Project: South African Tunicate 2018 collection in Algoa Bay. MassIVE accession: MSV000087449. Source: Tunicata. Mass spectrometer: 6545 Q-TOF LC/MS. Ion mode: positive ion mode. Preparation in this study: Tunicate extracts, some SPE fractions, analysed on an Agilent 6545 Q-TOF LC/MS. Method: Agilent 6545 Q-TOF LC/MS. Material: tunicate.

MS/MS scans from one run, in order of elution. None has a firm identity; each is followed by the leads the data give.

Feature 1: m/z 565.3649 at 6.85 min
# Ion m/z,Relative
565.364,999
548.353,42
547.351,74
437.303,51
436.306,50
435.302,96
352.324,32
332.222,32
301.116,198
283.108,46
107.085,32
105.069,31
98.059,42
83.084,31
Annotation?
Small ions: 107.085 C8H11+, 105.069 C8H9+.

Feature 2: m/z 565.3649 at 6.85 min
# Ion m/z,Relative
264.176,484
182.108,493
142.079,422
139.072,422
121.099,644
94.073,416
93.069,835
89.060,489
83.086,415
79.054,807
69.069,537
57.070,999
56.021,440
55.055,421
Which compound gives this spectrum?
Small ions: 89.060 C4H9O2+, 83.086 C6H11+, 79.054 C6H7+, 69.069 C5H9+, 57.070 C4H9+, 55.055 C4H7+. Commonly read as 89.060 (polyethylene glycol unit), though other structures fit.

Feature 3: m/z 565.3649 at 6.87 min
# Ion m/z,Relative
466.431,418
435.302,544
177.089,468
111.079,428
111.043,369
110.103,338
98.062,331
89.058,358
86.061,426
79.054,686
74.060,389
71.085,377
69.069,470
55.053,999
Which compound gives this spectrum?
Small ions: 86.061 C4H8NO+, 79.054 C6H7+, 74.060 C3H8NO+, 71.085 C5H11+, 69.069 C5H9+.

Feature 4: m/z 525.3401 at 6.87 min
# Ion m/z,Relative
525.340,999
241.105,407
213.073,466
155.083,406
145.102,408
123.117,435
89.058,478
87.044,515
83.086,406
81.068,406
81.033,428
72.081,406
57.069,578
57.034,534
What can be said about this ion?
Small ions: 145.102 C11H13+, 123.117 C9H15+, 87.044 C4H7O2+, 83.086 C6H11+, 72.081 C4H10N+, 57.034 C3H5O+.

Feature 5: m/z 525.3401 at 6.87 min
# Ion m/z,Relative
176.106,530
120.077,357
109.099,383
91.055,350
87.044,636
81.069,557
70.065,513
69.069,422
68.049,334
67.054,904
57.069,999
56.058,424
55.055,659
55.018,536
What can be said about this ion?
Small ions: 87.044 C4H7O2+, 70.065 C4H8N+, 69.069 C5H9+, 68.049 C4H6N+, 67.054 C5H7+, 55.018 C3H3O+. Commonly read as 70.065 (proline immonium), though other structures fit.

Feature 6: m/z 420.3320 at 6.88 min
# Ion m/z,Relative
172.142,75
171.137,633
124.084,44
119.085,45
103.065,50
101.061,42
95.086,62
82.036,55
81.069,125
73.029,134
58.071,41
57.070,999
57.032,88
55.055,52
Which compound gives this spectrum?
Tentatively Span 40, CCCCCCCCCCCCCCCC(=O)OCC(O)C1OCC(O)C1O or a related isomer (C22H42O6, [M+NH4]+).
Chance of each structure for C22H42O6 [M+NH4]+: 34% Span 40, CCCCCCCCCCCCCCCC(=O)OCC(O)C1OCC(O)C1O; 19% Triethylene glycol bis(2-ethylhexanoate), CCCCC(CC)C(=O)OCCOCCOCCOC(=O)C(CC)CCCC; 47% other
Assigned peaks: 171.137 C10H19O2+; 119.085 C9H11+; 95.086 C7H11+; 81.069 C6H9+; 73.029 C3H5O2+; 57.070 C4H9+; 55.055 C4H7+

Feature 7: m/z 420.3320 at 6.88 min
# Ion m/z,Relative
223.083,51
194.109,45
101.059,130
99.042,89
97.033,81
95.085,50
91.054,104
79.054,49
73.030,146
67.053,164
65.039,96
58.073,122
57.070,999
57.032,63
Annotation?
Best ion formula, uncertain: C22H46NO6+.
Assigned peaks: 101.059 C5H9O2+; 95.085 C7H11+; 91.054 C7H7+; 79.054 C6H7+; 65.039 C5H5+; 57.070 C4H9+

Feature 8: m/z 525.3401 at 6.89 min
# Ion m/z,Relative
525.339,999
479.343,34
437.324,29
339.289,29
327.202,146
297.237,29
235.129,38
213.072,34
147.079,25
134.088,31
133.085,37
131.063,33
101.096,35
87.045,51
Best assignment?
Small ions: 101.096 C6H13O+.

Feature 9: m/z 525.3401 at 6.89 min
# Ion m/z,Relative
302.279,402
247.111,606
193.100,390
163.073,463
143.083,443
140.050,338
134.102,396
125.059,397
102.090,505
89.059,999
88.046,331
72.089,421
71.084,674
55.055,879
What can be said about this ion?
Small ions: 89.059 C4H9O2+, 55.055 C4H7+. Commonly read as 89.059 (polyethylene glycol unit), though other structures fit.

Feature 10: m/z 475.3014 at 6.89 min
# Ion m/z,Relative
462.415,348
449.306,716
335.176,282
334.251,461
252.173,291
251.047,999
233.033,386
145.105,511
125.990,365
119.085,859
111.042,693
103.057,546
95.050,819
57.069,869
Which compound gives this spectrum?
Small ions: 119.085 C9H11+, 95.050 C6H7O+, 57.069 C4H9+.

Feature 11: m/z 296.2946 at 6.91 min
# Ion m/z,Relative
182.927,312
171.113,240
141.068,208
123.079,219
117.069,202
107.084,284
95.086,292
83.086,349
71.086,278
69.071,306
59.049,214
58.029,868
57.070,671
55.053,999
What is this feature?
Ion C19H38NO+, likely [M+H]+ of C19H37NO; structure open.
Assigned peaks: 95.086 C7H11+; 83.086 C6H11+; 71.086 C5H11+; 59.049 C3H7O+; 58.029 C2H4NO+; 57.070 C4H9+; 55.053 C4H7+

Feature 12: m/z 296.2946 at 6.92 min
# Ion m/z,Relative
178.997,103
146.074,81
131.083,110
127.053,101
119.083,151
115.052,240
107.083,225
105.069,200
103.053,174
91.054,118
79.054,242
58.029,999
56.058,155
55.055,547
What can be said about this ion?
Ion C19H38NO+, likely [M+H]+ of C19H37NO; structure open. This scan alone may not settle the call.
Chance of each structure for C19H37NO [M+H]+: 11% 1-isocyanatooctadecane, CCCCCCCCCCCCCCCCCCN=C=O; 89% other
Assigned peaks: 91.054 C7H7+; 79.054 C6H7+; 58.029 C2H4NO+; 55.055 C4H7+

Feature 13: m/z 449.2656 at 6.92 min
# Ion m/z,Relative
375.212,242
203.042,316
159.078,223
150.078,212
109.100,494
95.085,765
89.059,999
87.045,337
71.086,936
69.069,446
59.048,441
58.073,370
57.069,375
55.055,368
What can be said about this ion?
Small ions: 95.085 C7H11+, 89.059 C4H9O2+, 87.045 C4H7O2+, 71.086 C5H11+, 59.048 C3H7O+, 57.069 C4H9+. Commonly read as 89.059 (polyethylene glycol unit), though other structures fit.

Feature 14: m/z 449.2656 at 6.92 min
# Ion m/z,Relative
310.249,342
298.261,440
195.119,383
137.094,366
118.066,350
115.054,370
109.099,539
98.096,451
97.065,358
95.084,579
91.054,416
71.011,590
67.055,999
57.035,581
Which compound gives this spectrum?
Best ion formula, uncertain: C27H38NaO4+.

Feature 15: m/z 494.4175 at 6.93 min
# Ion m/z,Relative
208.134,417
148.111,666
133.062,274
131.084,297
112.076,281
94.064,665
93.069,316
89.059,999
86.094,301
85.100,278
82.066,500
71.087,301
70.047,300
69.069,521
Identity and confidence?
Best ion formula, uncertain: C28H57NNaO4+. Another ion of the same compound would help confirm this.
Assigned peaks: 112.076 C6H10NO+; 94.064 C6H8N+; 85.100 C6H13+; 82.066 C5H8N+; 69.069 C5H9+

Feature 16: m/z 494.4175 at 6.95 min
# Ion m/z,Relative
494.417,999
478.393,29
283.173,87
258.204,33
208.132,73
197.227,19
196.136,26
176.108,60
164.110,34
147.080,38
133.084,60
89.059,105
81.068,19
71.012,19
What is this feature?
Best ion formula, uncertain: C28H57NNaO4+. Another ion of the same compound would help confirm this.

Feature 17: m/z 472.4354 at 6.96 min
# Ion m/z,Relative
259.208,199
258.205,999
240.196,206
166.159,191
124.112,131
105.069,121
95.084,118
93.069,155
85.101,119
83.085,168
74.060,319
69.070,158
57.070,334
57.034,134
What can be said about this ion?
Best ion formula, uncertain: C28H58NO4+.
Assigned peaks: 258.205 C14H28NO3+; 240.196 C14H26NO2+; 166.159 C11H20N+; 124.112 C8H14N+; 105.069 C8H9+; 93.069 C7H9+; 85.101 C6H13+; 83.085 C6H11+; 74.060 C3H8NO+; 69.070 C5H9+; 57.070 C4H9+; 57.034 C3H5O+

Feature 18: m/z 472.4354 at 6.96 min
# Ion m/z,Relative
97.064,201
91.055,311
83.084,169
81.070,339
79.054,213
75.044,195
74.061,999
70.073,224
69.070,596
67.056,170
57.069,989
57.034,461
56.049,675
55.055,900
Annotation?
Best ion formula, uncertain: C28H58NO4+. This scan alone may not settle the call.
Assigned peaks: 97.064 C6H9O+; 91.055 C7H7+; 81.070 C6H9+; 79.054 C6H7+; 75.044 C3H7O2+; 74.061 C3H8NO+; 69.070 C5H9+; 57.069 C4H9+; 57.034 C3H5O+; 56.049 C3H6N+; 55.055 C4H7+

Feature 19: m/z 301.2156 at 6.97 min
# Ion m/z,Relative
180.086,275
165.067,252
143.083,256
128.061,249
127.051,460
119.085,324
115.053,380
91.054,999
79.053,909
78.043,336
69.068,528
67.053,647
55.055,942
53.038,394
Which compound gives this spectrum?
Ion C20H29O2+, likely [M+H]+ of C20H28O2; structure open.

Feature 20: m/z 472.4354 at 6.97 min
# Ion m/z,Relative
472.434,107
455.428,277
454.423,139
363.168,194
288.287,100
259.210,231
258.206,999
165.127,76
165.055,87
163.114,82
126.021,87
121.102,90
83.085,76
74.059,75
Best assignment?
Best ion formula, uncertain: C28H58NO4+.
Assigned peaks: 472.434 C28H58NO4+ precursor; 454.423 C28H56NO3+; 258.206 C14H28NO3+; 165.127 C11H17O+; 121.102 C9H13+; 83.085 C6H11+

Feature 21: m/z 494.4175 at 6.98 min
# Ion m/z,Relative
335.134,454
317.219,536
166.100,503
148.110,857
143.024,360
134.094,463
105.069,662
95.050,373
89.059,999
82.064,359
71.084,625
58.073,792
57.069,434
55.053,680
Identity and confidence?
Best ion formula, uncertain: C28H57NNaO4+. Another ion of the same compound would help confirm this.

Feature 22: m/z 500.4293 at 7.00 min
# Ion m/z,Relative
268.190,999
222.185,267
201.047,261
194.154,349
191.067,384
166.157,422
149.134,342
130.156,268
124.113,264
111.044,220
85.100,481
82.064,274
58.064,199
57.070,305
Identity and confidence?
Small ions: 124.113 C8H14N+, 111.044 C6H7O2+, 85.100 C6H13+, 57.070 C4H9+.

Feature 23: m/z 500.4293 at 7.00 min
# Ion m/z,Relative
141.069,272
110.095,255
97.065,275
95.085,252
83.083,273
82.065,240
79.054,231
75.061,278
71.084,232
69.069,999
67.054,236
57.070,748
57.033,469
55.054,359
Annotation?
Small ions: 141.069 C11H9+, 97.065 C6H9O+, 95.085 C7H11+, 82.065 C5H8N+, 79.054 C6H7+, 69.069 C5H9+, 67.054 C5H7+, 57.070 C4H9+, 57.033 C3H5O+, 55.054 C4H7+. Tentative formulas, best first: C29H58NO5+ (score 0.28, explains 65%).

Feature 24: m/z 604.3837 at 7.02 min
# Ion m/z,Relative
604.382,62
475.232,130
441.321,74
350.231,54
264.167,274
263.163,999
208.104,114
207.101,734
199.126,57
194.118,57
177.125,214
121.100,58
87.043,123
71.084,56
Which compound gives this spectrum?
Likely Cc1cc(CCC(=O)OCCOCCOCCOC(=O)CCc2cc(C)c(O)c(C(C)(C)C)c2)cc(C(C)(C)C)c1O (C34H50O8, [M+NH4]+). Likely class: Benzene and substituted derivatives.
Chance of each structure for C34H50O8 [M+NH4]+: 71% Cc1cc(CCC(=O)OCCOCCOCCOC(=O)CCc2cc(C)c(O)c(C(C)(C)C)c2)cc(C(C)(C)C)c1O; 5% Cc1cc(O)c(C(C)(C)C)cc1CCC(=O)OCCOCCOCCOC(=O)CCc1cc(C(C)(C)C)c(O)cc1C; 24% other
Assigned peaks: 604.382 C34H54NO8+ precursor; 475.232 C26H35O8+; 441.321 C25H45O6+; 350.231 C20H32NO4+; 263.163 C16H23O3+; 207.101 C12H15O3+; 194.118 C11H16NO2+

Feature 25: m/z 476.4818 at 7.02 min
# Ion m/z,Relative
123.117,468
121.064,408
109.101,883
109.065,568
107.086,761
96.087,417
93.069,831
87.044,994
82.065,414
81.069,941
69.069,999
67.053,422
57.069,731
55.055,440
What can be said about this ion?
Small ions: 123.117 C9H15+, 109.101 C8H13+, 109.065 C7H9O+, 107.086 C8H11+, 93.069 C7H9+, 87.044 C4H7O2+, 82.065 C5H8N+, 81.069 C6H9+, 67.053 C5H7+, 57.069 C4H9+.

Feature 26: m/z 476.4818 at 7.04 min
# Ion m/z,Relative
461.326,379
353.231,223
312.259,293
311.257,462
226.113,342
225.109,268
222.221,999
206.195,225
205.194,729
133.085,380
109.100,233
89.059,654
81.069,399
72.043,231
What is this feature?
Small ions: 109.100 C8H13+, 89.059 C4H9O2+. Commonly read as 89.059 (polyethylene glycol unit), though other structures fit.

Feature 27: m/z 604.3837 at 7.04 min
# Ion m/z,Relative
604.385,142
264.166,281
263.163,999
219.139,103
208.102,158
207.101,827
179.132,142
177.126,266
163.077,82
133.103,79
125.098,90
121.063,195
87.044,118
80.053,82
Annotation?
Tentatively Cc1cc(CCC(=O)OCCOCCOCCOC(=O)CCc2cc(C)c(O)c(C(C)(C)C)c2)cc(C(C)(C)C)c1O (C34H50O8, [M+NH4]+). Likely class: Benzene and substituted derivatives. This scan alone may not settle the call.
Chance of each structure for C34H50O8 [M+NH4]+: 65% Cc1cc(CCC(=O)OCCOCCOCCOC(=O)CCc2cc(C)c(O)c(C(C)(C)C)c2)cc(C(C)(C)C)c1O; 3% Cc1cc(O)c(C(C)(C)C)cc1CCC(=O)OCCOCCOCCOC(=O)CCc1cc(C(C)(C)C)c(O)cc1C; 3% CCCCc1cc(CCC(=O)OCCOCCOCCOC(=O)CCc2cc(C)c(O)c(CCCC)c2)cc(C)c1O; 29% other
Assigned peaks: 604.385 C34H54NO8+ precursor; 263.163 C16H23O3+; 219.139 C14H19O2+; 207.101 C12H15O3+; 177.126 C12H17O+; 87.044 C4H7O2+

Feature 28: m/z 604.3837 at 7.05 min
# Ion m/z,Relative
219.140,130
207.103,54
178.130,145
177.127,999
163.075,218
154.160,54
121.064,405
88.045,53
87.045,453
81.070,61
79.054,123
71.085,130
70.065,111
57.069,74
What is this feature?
Tentatively Cc1cc(CCC(=O)OCCOCCOCCOC(=O)CCc2cc(C)c(O)c(C(C)(C)C)c2)cc(C(C)(C)C)c1O (C34H50O8, [M+NH4]+). Likely class: Benzene and substituted derivatives.
Chance of each structure for C34H50O8 [M+NH4]+: 68% Cc1cc(CCC(=O)OCCOCCOCCOC(=O)CCc2cc(C)c(O)c(C(C)(C)C)c2)cc(C(C)(C)C)c1O; 3% Cc1cc(CCC(=O)OCCOCCOCCOC(=O)CCc2cc(C)c(O)c(C(C)(C)C)c2)cc(CC(C)C)c1O; 29% other
Assigned peaks: 207.103 C12H15O3+; 177.127 C12H17O+; 163.075 C10H11O2+; 121.064 C8H9O+; 87.045 C4H7O2+; 81.070 C6H9+; 79.054 C6H7+; 71.085 C5H11+; 57.069 C4H9+

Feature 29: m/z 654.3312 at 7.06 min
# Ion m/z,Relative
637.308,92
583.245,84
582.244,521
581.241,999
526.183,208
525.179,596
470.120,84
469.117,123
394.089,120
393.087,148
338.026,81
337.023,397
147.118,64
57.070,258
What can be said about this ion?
Ion C33H54NO8P2+, likely [M+NH4]+ of C33H50O8P2; structure open.
Chance of each structure for C33H50O8P2 [M+NH4]+: 46% CC(C)(C)c1ccc(OP2(=O)OCC3(CO2)COP(=O)(Oc2ccc(C(C)(C)C)cc2C(C)(C)C)OC3)c(C(C)(C)C)c1; 54% other
Assigned peaks: 637.308 C33H51O8P2+; 581.241 C29H43O8P2+; 525.179 C25H35O8P2+; 469.117 C21H27O8P2+; 393.087 C15H23O8P2+; 337.023 C11H15O8P2+; 57.070 C4H9+
